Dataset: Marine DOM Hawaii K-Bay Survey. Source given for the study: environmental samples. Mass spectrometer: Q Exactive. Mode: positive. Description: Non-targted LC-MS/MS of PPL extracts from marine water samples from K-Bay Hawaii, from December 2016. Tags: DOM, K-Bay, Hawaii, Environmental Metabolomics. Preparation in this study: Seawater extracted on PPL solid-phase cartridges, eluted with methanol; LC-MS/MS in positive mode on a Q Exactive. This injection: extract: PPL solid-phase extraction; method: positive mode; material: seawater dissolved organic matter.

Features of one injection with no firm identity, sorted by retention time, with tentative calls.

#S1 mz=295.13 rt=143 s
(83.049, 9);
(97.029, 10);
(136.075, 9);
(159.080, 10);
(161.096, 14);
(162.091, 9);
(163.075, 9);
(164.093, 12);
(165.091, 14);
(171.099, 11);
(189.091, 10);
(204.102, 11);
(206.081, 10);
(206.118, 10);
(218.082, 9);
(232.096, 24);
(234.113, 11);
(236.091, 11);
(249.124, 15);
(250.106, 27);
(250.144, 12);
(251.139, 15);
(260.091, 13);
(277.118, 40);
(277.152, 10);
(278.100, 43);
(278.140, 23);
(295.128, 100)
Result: Formula: undetermined. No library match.

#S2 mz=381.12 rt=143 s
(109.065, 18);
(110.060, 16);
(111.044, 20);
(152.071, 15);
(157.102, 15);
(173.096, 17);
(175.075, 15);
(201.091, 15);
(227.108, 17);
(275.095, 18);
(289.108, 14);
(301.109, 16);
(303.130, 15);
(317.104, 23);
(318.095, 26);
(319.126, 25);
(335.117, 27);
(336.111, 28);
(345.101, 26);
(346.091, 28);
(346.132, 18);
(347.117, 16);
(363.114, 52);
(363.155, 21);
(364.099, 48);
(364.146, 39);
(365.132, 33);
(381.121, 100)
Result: Small ions: 157.102 C12H13+. Formula: undetermined. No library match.

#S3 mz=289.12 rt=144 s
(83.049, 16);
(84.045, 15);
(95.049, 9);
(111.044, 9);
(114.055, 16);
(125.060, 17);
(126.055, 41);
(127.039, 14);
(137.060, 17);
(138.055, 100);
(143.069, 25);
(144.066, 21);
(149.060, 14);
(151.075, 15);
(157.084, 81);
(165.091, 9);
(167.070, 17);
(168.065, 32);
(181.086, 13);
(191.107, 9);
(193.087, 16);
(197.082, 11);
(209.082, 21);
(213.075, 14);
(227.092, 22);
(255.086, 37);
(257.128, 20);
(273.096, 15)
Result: Small ions: 144.066 C6H10NO3+, 114.055 C5H8NO2+, 84.045 C4H6NO+. Formula: undetermined. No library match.

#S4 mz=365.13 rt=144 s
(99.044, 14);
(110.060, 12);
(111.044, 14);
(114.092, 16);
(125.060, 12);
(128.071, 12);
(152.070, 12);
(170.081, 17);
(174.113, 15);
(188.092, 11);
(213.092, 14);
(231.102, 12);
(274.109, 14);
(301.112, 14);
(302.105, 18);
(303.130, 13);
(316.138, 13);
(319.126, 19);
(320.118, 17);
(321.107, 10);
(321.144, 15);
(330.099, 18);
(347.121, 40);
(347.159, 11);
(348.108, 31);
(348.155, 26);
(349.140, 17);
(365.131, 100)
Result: Formula: undetermined. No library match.

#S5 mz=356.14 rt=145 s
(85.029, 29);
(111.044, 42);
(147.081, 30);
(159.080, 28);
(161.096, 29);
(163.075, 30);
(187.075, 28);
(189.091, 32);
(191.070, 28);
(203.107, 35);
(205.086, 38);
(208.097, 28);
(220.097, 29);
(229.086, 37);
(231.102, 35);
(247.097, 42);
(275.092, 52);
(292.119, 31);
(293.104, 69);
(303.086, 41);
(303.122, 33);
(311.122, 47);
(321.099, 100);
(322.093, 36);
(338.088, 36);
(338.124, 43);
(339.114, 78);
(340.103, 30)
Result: Small ions: 85.029 C4H5O2+. Formula: undetermined. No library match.

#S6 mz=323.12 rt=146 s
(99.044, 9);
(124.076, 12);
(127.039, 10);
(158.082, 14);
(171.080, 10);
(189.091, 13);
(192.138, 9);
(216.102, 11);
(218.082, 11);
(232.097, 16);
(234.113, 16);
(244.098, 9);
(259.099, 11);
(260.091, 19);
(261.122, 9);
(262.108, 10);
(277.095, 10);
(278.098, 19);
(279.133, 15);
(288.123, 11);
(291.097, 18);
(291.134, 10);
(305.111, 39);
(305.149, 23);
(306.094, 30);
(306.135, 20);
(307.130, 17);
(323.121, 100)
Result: Small ions: 158.082 C7H12NO3+. Formula: undetermined. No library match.

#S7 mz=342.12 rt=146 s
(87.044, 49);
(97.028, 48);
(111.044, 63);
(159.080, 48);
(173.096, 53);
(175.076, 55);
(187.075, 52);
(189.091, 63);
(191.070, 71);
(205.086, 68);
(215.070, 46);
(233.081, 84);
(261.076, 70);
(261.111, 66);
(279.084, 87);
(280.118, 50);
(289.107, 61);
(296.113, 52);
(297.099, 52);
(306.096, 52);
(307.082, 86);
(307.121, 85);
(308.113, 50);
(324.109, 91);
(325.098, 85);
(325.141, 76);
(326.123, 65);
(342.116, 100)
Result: Reads as calcium adduct ion (CaC12H22N4O5+).

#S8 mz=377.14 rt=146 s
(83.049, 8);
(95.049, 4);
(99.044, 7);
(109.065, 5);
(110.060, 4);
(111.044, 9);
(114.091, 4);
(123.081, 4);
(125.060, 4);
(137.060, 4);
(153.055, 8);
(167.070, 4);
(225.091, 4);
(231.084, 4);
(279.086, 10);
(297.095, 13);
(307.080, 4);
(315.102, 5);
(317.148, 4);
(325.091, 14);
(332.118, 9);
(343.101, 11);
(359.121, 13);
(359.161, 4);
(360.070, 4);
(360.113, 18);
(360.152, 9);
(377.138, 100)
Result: Formula: undetermined. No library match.

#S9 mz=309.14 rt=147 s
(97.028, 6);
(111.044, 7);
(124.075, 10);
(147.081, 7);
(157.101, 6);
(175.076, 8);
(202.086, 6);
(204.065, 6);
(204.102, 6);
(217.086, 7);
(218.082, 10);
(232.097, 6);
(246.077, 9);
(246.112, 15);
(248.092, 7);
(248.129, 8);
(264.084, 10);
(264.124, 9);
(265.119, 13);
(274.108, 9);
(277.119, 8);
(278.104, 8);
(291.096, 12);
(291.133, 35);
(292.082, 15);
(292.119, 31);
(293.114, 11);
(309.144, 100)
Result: Reads as calcium adduct ion (CaC12H29O4S+).

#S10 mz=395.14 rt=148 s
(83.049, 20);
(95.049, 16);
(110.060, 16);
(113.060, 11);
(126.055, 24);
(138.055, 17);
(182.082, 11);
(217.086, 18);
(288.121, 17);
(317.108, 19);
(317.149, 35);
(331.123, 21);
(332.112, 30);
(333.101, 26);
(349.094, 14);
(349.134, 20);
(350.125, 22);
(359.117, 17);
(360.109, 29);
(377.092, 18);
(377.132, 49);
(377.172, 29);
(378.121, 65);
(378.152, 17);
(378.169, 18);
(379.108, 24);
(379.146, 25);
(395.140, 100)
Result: Reads as calcium adduct ion (CaC13H29N3O6S+). This scan alone may not settle the call.

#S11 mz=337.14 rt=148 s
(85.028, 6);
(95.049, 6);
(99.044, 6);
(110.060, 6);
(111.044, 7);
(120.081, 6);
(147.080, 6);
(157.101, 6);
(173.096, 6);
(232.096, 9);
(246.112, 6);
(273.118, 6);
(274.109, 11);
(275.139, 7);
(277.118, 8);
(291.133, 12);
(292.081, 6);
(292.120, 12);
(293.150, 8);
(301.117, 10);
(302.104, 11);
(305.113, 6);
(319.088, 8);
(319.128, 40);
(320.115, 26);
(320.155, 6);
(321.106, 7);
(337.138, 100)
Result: Small ions: 157.101 C12H13+, 120.081 C8H10N+, 85.028 C4H5O2+. Possible markers: 120.081 (phenylalanine immonium). Formula: undetermined. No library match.

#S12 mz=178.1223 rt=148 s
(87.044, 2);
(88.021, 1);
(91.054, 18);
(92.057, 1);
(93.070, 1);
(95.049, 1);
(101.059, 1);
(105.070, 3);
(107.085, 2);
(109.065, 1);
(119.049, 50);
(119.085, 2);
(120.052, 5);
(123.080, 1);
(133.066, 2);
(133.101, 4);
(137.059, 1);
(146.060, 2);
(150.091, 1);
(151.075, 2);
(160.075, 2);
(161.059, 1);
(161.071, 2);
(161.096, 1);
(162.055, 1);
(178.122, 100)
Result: Small ions: 133.101 C10H13+, 105.070 C8H9+, 91.054 C7H7+. Possible markers: 91.054 (benzyl or tropylium). Formula: undetermined. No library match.

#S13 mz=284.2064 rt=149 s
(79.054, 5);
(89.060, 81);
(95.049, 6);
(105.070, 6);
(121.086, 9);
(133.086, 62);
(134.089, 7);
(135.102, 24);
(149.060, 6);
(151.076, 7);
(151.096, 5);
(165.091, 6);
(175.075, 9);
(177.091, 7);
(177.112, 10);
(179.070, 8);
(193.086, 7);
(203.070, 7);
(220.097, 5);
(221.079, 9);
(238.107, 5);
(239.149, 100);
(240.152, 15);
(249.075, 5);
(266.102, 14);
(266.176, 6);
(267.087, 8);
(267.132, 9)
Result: Small ions: 135.102 C6H15O3+, 121.086 C5H13O3+, 79.054 C6H7+. Formula: undetermined. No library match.

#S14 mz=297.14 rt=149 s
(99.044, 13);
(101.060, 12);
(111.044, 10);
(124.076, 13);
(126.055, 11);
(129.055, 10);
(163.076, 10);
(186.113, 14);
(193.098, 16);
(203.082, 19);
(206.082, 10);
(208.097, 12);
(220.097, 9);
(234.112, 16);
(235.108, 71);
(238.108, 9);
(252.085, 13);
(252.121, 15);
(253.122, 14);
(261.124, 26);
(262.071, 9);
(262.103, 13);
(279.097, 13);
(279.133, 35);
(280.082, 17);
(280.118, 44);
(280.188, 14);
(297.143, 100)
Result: Formula: undetermined. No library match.

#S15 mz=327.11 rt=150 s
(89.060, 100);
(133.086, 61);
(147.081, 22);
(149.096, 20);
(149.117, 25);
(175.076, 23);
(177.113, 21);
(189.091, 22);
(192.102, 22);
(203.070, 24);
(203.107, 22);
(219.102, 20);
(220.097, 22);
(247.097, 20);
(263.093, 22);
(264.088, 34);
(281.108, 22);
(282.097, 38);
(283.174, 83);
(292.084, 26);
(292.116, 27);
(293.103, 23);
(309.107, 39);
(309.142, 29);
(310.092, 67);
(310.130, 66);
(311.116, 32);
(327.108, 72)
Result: Small ions: 149.117 C7H17O3+, 89.060 C4H9O2+. Possible markers: 89.060 (polyethylene glycol unit). Formula: undetermined. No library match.

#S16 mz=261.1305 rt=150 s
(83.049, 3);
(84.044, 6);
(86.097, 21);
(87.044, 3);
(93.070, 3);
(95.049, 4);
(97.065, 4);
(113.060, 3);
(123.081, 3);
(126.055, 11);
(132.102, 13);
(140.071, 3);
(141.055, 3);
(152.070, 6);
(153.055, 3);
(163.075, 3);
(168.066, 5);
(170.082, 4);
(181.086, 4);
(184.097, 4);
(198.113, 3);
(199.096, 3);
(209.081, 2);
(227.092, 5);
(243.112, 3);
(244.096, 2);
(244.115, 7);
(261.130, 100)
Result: Small ions: 93.070 C7H9+, 86.097 C5H12N+, 84.044 C4H6NO+. Possible markers: 86.097 (leucine or isoleucine immonium), 84.044 (glutamate or glutamine fragment). Formula: undetermined. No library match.

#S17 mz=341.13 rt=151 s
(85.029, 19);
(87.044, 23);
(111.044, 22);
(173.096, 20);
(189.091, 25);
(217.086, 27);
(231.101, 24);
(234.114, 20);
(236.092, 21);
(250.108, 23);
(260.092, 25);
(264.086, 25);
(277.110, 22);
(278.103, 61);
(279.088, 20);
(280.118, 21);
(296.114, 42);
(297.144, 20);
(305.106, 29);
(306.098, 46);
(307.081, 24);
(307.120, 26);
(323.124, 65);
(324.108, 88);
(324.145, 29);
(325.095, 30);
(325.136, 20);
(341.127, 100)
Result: Reads as metal adduct ion.

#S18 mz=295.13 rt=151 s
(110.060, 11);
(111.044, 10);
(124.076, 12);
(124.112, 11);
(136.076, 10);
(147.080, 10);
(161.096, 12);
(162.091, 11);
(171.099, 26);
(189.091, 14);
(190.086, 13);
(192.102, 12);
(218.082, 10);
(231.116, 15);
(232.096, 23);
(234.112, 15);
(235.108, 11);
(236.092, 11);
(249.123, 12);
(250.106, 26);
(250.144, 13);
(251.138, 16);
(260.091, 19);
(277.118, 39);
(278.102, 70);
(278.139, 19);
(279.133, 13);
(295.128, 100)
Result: Reads as calcium adduct ion (CaC11H24N2O3Na+).

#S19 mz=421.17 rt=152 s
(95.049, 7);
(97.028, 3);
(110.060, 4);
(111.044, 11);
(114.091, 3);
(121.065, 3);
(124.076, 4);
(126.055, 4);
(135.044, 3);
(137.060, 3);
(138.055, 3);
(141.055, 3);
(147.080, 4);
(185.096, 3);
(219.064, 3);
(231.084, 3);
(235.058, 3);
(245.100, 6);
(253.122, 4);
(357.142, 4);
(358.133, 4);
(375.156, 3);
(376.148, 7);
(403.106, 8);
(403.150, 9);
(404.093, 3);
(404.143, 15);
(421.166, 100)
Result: Formula: undetermined. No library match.
